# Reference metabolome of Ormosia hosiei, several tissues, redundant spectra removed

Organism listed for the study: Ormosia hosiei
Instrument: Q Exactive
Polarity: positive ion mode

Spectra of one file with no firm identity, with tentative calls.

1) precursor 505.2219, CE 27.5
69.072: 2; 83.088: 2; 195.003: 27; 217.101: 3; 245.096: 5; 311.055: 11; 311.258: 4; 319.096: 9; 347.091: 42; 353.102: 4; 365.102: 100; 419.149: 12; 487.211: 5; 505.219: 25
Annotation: Main product ions: 419.149 C25H23O6+, 365.102 C21H17O6+, 347.091 C21H15O5+, 319.096 C20H15O4+, 311.055 C17H11O6+, 245.096 C18H13O+. Ion C30H33O7+, likely [M+H]+ of C30H32O7; structure open. Confidence 0.76.

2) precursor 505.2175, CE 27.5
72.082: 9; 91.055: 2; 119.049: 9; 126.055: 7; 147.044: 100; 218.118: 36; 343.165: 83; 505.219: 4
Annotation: Neutral losses: C6H10O5 to 343.165. Tentative formulas, best first: C25H33N2O9+ (82% of fragment height). If C25H33N2O9+: main product ions: 343.165 C19H23N2O4+, 147.044 C9H7O2+. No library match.

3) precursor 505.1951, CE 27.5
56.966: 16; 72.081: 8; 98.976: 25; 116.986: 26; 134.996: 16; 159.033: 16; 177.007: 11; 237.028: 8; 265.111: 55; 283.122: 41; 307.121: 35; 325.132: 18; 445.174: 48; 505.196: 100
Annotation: Reads as calcium adduct ion (CaC16H38N4O9Cl+). Confidence 0.58.
